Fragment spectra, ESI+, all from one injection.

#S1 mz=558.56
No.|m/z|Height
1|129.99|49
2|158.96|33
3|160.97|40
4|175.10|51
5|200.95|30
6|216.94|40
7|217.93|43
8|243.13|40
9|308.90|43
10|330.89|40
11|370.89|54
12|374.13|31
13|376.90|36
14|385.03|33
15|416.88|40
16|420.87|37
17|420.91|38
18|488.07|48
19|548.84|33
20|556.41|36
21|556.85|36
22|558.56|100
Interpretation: Likely inorganic or metal-containing ion. Confidence 0.65. Eluted at 10.1 min.

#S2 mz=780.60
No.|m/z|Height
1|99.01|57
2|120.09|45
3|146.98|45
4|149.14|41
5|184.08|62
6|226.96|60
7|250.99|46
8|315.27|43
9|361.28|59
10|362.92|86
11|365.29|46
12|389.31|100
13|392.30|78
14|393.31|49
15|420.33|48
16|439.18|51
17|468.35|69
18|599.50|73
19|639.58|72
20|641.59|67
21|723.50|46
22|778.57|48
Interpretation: Tentative composition C45H83NO7P+. Eluted at 10.1 min.

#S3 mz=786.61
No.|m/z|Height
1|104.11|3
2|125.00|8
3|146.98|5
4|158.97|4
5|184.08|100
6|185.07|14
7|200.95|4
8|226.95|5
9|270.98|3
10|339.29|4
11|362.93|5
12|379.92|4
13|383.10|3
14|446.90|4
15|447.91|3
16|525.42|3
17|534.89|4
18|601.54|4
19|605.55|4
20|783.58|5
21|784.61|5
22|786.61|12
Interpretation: Tentative composition C44H85NO8P+. Likely class: Glycerophospholipids. Confidence 0.90. Eluted at 10.5 min.

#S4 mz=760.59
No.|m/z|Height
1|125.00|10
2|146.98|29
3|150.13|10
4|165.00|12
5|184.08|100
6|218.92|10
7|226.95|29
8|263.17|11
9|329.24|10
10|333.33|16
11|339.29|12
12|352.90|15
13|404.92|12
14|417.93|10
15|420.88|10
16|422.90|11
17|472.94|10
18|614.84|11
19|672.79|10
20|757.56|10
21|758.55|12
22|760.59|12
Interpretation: Tentative composition C42H83NO8P+. Eluted at 10.5 min.

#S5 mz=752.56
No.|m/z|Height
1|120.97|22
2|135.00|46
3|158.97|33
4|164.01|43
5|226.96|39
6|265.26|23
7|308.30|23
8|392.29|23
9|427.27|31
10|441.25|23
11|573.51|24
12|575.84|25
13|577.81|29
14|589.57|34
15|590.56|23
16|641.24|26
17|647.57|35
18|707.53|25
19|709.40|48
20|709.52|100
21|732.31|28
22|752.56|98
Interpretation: Tentative composition C41H80NNaO7P+. This ion alone may not settle the call. Eluted at 10.7 min.

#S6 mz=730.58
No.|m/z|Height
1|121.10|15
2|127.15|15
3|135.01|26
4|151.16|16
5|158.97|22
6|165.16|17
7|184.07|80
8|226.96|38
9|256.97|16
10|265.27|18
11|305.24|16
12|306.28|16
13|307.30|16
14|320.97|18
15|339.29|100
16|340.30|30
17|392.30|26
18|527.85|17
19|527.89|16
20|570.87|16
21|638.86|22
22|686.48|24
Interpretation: Tentative composition C41H81NO7P+. Eluted at 10.8 min.

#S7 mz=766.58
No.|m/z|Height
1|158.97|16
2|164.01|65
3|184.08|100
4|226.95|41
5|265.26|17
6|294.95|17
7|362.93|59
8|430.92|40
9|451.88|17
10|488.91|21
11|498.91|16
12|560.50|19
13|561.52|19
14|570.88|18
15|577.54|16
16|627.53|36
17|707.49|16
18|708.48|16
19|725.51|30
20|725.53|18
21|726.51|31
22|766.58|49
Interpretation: Tentative composition C44H81NO7P+. Eluted at 11.0 min.

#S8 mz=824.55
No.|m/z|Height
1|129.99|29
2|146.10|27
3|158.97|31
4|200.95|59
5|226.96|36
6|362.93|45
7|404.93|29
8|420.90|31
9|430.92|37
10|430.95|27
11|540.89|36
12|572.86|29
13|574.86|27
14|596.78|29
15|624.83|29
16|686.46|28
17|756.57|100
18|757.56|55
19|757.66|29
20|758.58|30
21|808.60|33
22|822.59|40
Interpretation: Tentative composition C43H80NNaO10P+. This ion alone may not settle the call. Eluted at 11.4 min.

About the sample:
Species: Homo sapiens
Mass spectrometer: maXis
Run details: clinical group: cystic fibrosis; material: sputum; extract: ethyl acetate then methanol; method: Bruker maXis qTOF, positive mode, LC-MS/MS
Dataset: CF Sputum Samples Exacerbation Longitudinal
